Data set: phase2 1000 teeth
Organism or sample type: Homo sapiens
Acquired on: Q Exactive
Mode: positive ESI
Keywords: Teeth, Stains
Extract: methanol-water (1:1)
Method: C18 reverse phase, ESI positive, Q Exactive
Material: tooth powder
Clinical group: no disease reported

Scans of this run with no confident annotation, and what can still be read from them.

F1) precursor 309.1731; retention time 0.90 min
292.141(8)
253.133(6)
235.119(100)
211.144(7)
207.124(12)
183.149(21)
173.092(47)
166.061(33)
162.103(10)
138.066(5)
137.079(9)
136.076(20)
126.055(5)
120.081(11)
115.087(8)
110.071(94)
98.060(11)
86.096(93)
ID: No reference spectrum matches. No confident formula. Low-mass fragments fit 162.103 C9H12N3+, 136.076 C8H10NO+, 120.081 C8H10N+, 115.087 C5H11N2O+, 110.071 C5H8N3+, 98.060 C5H8NO+, 86.096 C5H12N+.

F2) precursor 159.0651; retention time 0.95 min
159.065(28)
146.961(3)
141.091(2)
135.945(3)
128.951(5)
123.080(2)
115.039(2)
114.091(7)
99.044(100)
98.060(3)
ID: Best ion formula, uncertain: C7H11O4+. (p = 0.53).
Annotated peaks: m/z 159.065 precursor; m/z 99.044 C5H7O2+ (loss of C2H4O2)

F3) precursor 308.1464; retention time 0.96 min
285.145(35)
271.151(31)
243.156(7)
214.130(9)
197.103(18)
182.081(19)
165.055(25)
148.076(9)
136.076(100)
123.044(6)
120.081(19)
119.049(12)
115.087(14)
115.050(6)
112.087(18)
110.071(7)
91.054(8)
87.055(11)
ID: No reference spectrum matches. No confident formula. Low-mass fragments fit 136.076 C8H10NO+, 123.044 C7H7O2+, 120.081 C8H10N+, 115.087 C5H11N2O+, 115.050 C4H7N2O2+, 112.087 C5H10N3+, 110.071 C5H8N3+, 91.054 C7H7+, 87.055 C3H7N2O+.

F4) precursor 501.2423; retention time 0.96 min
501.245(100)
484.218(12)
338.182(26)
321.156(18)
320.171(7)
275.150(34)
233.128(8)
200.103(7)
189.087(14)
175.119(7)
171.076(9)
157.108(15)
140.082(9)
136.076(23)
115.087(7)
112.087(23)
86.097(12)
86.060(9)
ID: Likely Arg-Tyr-Tyr, NC(N)=NCCCC(N)C(=O)NC(Cc1ccc(O)cc1)C(=O)NC(Cc1ccc(O)cc1)C(=O)O or a close isomer (C24H32N6O6, [M+H]+). Likely class: Polypeptides. (p = 0.72).
Candidates for C24H32N6O6 [M+H]+, with the chance of each: Arg-Tyr-Tyr, NC(N)=NCCCC(N)C(=O)NC(Cc1ccc(O)cc1)C(=O)NC(Cc1ccc(O)cc1)C(=O)O (0.72); Tyr-Arg-Tyr, NC(N)=NCCCC(NC(=O)C(N)Cc1ccc(O)cc1)C(=O)NC(Cc1ccc(O)cc1)C(=O)O (0.05); not listed (0.23)
Annotated peaks: m/z 501.245 precursor; m/z 484.218 C24H30N5O6+ (loss of NH3); m/z 338.182 C15H24N5O4+; m/z 321.156 C15H21N4O4+; m/z 320.171 C15H22N5O3+; m/z 233.128 C13H17N2O2+; m/z 200.103 C8H14N3O3+; m/z 189.087 C7H13N2O4+; m/z 175.119 C6H15N4O2+; m/z 171.076 C7H11N2O3+; m/z 157.108 C6H13N4O+; m/z 140.082 C6H10N3O+; m/z 136.076 C8H10NO+; m/z 115.087 C5H11N2O+; m/z 112.087 C5H10N3+; m/z 86.097 C5H12N+; m/z 86.060 C4H8NO+

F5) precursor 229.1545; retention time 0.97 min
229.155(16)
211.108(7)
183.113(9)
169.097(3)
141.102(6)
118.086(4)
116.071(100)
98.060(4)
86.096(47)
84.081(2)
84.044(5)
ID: [M+H]+ of C11H20N2O3; a weak lead is H-Ile-Pro-OH, CCC(C)C(N)C(=O)N1CCCC1C(=O)O or something close to it. Likely class: Carboxylic acids and derivatives. (p = 0.50).
Candidates for C11H20N2O3 [M+H]+, with the chance of each: H-Ile-Pro-OH, CCC(C)C(N)C(=O)N1CCCC1C(=O)O (0.18); Leucylproline, CC(C)CC(N)C(=O)N1CCCC1C(=O)O (0.14); not listed (0.68)
Annotated peaks: m/z 229.155 precursor; m/z 183.113 C9H15N2O2+ (loss of C2H6O); m/z 141.102 C7H13N2O+ (loss of C4H8O2); m/z 118.086 C5H12NO2+; m/z 116.071 C5H10NO2+; m/z 86.096 C5H12N+; m/z 84.044 C4H6NO+

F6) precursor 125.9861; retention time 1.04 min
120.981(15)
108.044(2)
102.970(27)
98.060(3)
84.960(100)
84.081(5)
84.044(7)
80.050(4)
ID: Probably not a sample metabolite as such: calcium adduct ion, CaC3H4NO2+. (p = 0.65)

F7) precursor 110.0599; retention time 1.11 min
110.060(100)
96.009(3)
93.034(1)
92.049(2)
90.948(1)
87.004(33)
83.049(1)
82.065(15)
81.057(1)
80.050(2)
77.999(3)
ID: Best ion formula, uncertain: C6H8NO+.

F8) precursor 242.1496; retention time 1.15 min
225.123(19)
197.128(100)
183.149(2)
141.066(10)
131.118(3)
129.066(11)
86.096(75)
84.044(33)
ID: [M+H]+ of C11H19N3O3; a weak lead is CC(C)CC1NC(=O)C(CCC(N)=O)NC1=O or something close to it. (p = 0.63).
Candidates for C11H19N3O3 [M+H]+, with the chance of each: CC(C)CC1NC(=O)C(CCC(N)=O)NC1=O (0.63); 3-(5-butan-2-yl-3,6-dioxopiperazin-2-yl)propanamide, CCC(C)C1NC(=O)C(CCC(N)=O)NC1=O (in silico) (0.03); not listed (0.34)
Annotated peaks: m/z 225.123 C11H17N2O3+ (loss of NH3); m/z 197.128 C10H17N2O2+ (loss of CH3NO); m/z 141.066 C6H9N2O2+; m/z 129.066 C5H9N2O2+; m/z 86.096 C5H12N+; m/z 84.044 C4H6NO+

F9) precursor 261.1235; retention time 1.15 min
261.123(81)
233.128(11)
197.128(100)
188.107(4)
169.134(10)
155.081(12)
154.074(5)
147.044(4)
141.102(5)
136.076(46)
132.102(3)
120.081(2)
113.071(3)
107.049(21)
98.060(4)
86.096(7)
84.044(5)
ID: C14H17N2O3+; most likely C14H16N2O3 as [M+H]+. No structure assigned.

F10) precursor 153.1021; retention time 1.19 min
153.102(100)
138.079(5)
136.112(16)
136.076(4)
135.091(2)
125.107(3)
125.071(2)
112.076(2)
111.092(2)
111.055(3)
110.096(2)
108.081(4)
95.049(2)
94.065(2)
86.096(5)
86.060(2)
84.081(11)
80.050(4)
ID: C8H13N2O+; most likely C8H12N2O as [M+H]+. No structure assigned. (p = 0.94).
Annotated peaks: m/z 153.102 precursor; m/z 138.079 C7H10N2O+•; m/z 136.076 C8H10NO+ (loss of NH3); m/z 135.091 C8H11N2+ (loss of H2O); m/z 125.107 C7H13N2+ (loss of CO); m/z 125.071 C6H9N2O+ (loss of C2H4); m/z 112.076 C6H10NO+ (loss of C2H3N); m/z 111.092 C6H11N2+ (loss of C2H2O); m/z 111.055 C5H7N2O+ (loss of C3H6); m/z 110.096 C7H12N+ (loss of HNCO); m/z 108.081 C7H10N+ (loss of CH3NO); m/z 95.049 C6H7O+ (loss of C2H6N2); m/z 94.065 C6H8N+ (loss of C2H5NO); m/z 86.096 C5H12N+ (loss of C3HNO); m/z 86.060 C4H8NO+ (loss of C4H5N); m/z 84.081 C5H10N+ (loss of C3H3NO); m/z 80.050 C5H6N+ (loss of C3H7NO)

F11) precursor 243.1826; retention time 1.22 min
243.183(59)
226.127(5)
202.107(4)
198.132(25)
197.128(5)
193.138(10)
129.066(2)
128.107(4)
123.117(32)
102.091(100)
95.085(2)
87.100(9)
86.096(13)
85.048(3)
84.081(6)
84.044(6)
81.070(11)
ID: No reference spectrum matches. No confident formula. Low-mass fragments fit 123.117 C9H15+, 102.091 C5H12NO+, 86.096 C5H12N+, 84.081 C5H10N+, 84.044 C4H6NO+, 81.070 C6H9+.

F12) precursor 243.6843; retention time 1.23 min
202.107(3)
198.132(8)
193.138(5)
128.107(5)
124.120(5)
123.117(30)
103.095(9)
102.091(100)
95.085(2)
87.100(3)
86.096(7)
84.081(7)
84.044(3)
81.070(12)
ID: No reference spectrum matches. No confident formula.

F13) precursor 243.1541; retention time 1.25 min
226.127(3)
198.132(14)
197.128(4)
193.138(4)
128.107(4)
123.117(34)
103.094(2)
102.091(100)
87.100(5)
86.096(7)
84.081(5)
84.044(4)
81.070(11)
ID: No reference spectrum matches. No confident formula. Low-mass fragments fit 123.117 C9H15+, 102.091 C5H12NO+, 86.096 C5H12N+, 84.081 C5H10N+, 81.070 C6H9+.

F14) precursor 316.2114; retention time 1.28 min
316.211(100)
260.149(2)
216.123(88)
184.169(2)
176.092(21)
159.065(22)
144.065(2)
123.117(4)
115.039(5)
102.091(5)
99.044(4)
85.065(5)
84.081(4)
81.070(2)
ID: [M+H]+ of C16H29NO5; best candidate, uncertain: COC(=O)CCC(=O)OCCN1C(C)(C)CC(O)CC1(C)C. (p = 0.66).
Candidates for C16H29NO5 [M+H]+, with the chance of each: COC(=O)CCC(=O)OCCN1C(C)(C)CC(O)CC1(C)C (0.66); C=C(CC(=O)OC)OOCCN1C(C)(C)CC(O)CC1(C)C (0.06); COC(=O)CCC(=O)OCCN1C(C)(C)CCC(O)C1(C)C (0.03); not listed (0.25)
Annotated peaks: m/z 316.211 precursor; m/z 216.123 C10H18NO4+; m/z 176.092 C7H14NO4+; m/z 159.065 C7H11O4+; m/z 123.117 C9H15+; m/z 115.039 C5H7O3+; m/z 102.091 C5H12NO+; m/z 99.044 C5H7O2+; m/z 85.065 C5H9O+; m/z 84.081 C5H10N+

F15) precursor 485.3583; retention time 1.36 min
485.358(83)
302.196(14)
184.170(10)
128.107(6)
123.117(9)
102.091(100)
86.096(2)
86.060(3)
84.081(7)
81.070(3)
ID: [M+H]+ of C26H48N2O6, probably CC1(C)CC(OC(=O)CCC(=O)OC2CC(C)(C)N(CCO)C(C)(C)C2)CC(C)(C)N1CCO. (p = 0.72).
Candidates for C26H48N2O6 [M+H]+, with the chance of each: CC1(C)CC(OC(=O)CCC(=O)OC2CC(C)(C)N(CCO)C(C)(C)C2)CC(C)(C)N1CCO (0.72); CCON1C(C)(C)CC(OC(=O)CCC(=O)OC2CC(C)(C)N(OCC)C(C)(C)C2)CC1(C)C (0.04); not listed (0.24)
Annotated peaks: m/z 485.358 precursor; m/z 302.196 C15H28NO5+ (*OC(=O)CCC(=O)OC1CC(C)(C)N(CCO)C(C)(C)C1); m/z 184.170 C11H22NO+ (*C1CC(C)(C)N(CCO)C(C)(C)C1); m/z 128.107 C7H14NO+; m/z 123.117 C9H15+; m/z 102.091 C5H12NO+; m/z 84.081 C5H10N+ tetrahydropyridinium (piperidine type)

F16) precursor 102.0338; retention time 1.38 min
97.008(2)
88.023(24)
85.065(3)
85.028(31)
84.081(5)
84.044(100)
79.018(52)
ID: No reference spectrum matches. No confident formula.

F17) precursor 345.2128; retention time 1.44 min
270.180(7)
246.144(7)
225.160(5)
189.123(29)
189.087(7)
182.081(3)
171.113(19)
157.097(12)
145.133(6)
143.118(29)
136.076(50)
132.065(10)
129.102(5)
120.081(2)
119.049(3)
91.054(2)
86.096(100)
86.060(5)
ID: C15H29N4O5+; most likely C15H28N4O5 as [M+H]+. No structure assigned. (p = 0.81).
Annotated peaks: m/z 270.180 C13H24N3O3+ (loss of C2H5NO2); m/z 246.144 C10H20N3O4+ (loss of C5H9NO); m/z 225.160 C12H21N2O2+; m/z 189.123 C8H17N2O3+; m/z 189.087 C7H13N2O4+; m/z 171.113 C8H15N2O2+; m/z 157.097 C7H13N2O2+; m/z 145.133 C7H17N2O+; m/z 143.118 C7H15N2O+; m/z 136.076 C8H10NO+; m/z 132.065 C5H10NO3+; m/z 129.102 C6H13N2O+; m/z 86.096 C5H12N+; m/z 86.060 C4H8NO+

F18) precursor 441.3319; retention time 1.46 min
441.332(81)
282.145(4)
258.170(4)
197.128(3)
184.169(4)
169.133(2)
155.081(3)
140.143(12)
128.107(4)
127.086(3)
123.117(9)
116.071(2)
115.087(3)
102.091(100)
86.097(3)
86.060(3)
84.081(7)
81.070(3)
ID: C24H45N2O5+; most likely C24H44N2O5 as [M+H]+. No structure assigned. (p = 0.87).
Candidates for C24H44N2O5 [M+H]+, with the chance of each: CC1(C)CC(OC(=O)CCC(=O)OC2CC(C)(C)N(CCO)C(C)(C)C2)CC(C)(C)N1 (in silico) (0.16); not listed (0.84)
Annotated peaks: m/z 441.332 precursor; m/z 258.170 C13H24NO4+; m/z 140.143 C9H18N+; m/z 128.107 C7H14NO+; m/z 123.117 C9H15+; m/z 102.091 C5H12NO+; m/z 84.081 C5H10N+

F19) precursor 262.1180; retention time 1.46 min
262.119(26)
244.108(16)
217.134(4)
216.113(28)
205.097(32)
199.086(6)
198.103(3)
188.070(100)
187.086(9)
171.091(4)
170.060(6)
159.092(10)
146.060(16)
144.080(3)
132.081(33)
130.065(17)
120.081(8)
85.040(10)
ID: [M+H]+ of C13H15N3O3; a weak lead is Glycyl-tryptophan, NCC(=O)NC(Cc1c[nH]c2ccccc12)C(=O)O or something close to it. (p = 0.68).
Candidates for C13H15N3O3 [M+H]+, with the chance of each: Glycyl-tryptophan, NCC(=O)NC(Cc1c[nH]c2ccccc12)C(=O)O (0.68); not listed (0.32)
Annotated peaks: m/z 262.119 precursor; m/z 244.108 C13H14N3O2+ (loss of H2O); m/z 216.113 C12H14N3O+ (loss of CH2O2); m/z 205.097 C11H13N2O2+ (loss of C2H3NO); m/z 199.086 C12H11N2O+ (loss of CH5NO2); m/z 188.070 C11H10NO2+ (loss of C2H6N2O); m/z 187.086 C11H11N2O+ (loss of C2H5NO2); m/z 171.091 C11H11N2+ (loss of C2H5NO3); m/z 170.060 C11H8NO+ (loss of C2H8N2O2); m/z 159.092 C10H11N2+; m/z 146.060 C9H8NO+; m/z 132.081 C9H10N+; m/z 130.065 C9H8N+; m/z 120.081 C8H10N+; m/z 85.040 C3H5N2O+

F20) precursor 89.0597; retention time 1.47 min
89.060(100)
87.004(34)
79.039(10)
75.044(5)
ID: C4H9O2+; most likely C4H8O2 as [M+H]+. No structure assigned.

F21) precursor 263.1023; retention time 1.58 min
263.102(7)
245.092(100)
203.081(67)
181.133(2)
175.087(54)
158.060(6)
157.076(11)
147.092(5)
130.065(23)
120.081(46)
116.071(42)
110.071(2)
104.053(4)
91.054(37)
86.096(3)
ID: [M+H]+ of C13H14N2O4; a weak lead is O=C(O)CC1NC(=O)C(Cc2ccccc2)NC1=O or something close to it. (p = 0.67).
Candidates for C13H14N2O4 [M+H]+, with the chance of each: O=C(O)CC1NC(=O)C(Cc2ccccc2)NC1=O (0.67); 6-amino-3-benzyl-1,4-oxazocane-2,5,8-trione, NC1CC(=O)OC(=O)C(Cc2ccccc2)NC1=O (0.06); not listed (0.27)
Annotated peaks: m/z 263.102 precursor; m/z 245.092 C13H13N2O3+ (loss of H2O); m/z 203.081 C11H11N2O2+ (loss of C2H4O2); m/z 175.087 C10H11N2O+ (loss of C3H4O3); m/z 158.060 C10H8NO+; m/z 157.076 C10H9N2+; m/z 147.092 C9H11N2+; m/z 130.065 C9H8N+; m/z 120.081 C8H10N+; m/z 116.071 C5H10NO2+; m/z 91.054 C7H7+

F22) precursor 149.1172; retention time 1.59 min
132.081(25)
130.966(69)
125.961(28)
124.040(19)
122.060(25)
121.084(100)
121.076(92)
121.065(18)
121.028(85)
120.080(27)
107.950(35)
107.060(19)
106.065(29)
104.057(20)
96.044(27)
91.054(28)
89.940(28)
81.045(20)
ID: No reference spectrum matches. No confident formula.

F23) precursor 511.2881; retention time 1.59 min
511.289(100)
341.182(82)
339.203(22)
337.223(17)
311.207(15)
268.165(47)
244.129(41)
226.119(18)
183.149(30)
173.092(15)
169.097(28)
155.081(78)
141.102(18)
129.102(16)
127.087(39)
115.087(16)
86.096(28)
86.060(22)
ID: Best ion formula, uncertain: C26H40N4NaO5+. This spectrum alone may not be enough to confirm it. (p = 0.62).
Annotated peaks: m/z 511.289 precursor; m/z 337.223 C17H29N4O3+; m/z 268.165 C13H22N3O3+; m/z 244.129 C10H18N3O4+; m/z 226.119 C10H16N3O3+; m/z 183.149 C10H19N2O+; m/z 173.092 C7H13N2O3+; m/z 169.097 C8H13N2O2+; m/z 155.081 C7H11N2O2+; m/z 141.102 C7H13N2O+; m/z 129.102 C6H13N2O+; m/z 127.087 C6H11N2O+; m/z 115.087 C5H11N2O+; m/z 86.096 C5H12N+; m/z 86.060 C4H8NO+

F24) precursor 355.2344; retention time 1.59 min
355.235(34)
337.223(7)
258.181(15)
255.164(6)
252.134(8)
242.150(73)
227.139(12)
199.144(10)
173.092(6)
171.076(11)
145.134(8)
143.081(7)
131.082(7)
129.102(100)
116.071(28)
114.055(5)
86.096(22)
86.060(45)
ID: C17H31N4O4+; most likely C17H30N4O4 as [M+H]+. No structure assigned. (p = 0.84).
Annotated peaks: m/z 355.235 precursor; m/z 337.223 C17H29N4O3+ (loss of H2O); m/z 258.181 C12H24N3O3+ (loss of C5H7NO); m/z 252.134 C12H18N3O3+; m/z 242.150 C11H20N3O3+; m/z 227.139 C11H19N2O3+; m/z 199.144 C10H19N2O2+; m/z 173.092 C7H13N2O3+; m/z 171.076 C7H11N2O3+; m/z 145.134 C7H17N2O+; m/z 143.081 C6H11N2O2+; m/z 131.082 C5H11N2O2+; m/z 129.102 C6H13N2O+; m/z 116.071 C5H10NO2+; m/z 114.055 C5H8NO2+; m/z 86.096 C5H12N+; m/z 86.060 C4H8NO+

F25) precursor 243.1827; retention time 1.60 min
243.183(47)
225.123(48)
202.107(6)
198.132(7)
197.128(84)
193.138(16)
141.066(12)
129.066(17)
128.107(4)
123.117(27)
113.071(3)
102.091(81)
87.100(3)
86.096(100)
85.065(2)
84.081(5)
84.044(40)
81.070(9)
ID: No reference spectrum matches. No confident formula. Low-mass fragments fit 141.066 C6H9N2O2+, 129.066 C5H9N2O2+, 123.117 C9H15+, 102.091 C5H12NO+, 86.096 C5H12N+, 84.081 C5H10N+, 84.044 C4H6NO+, 81.070 C6H9+.
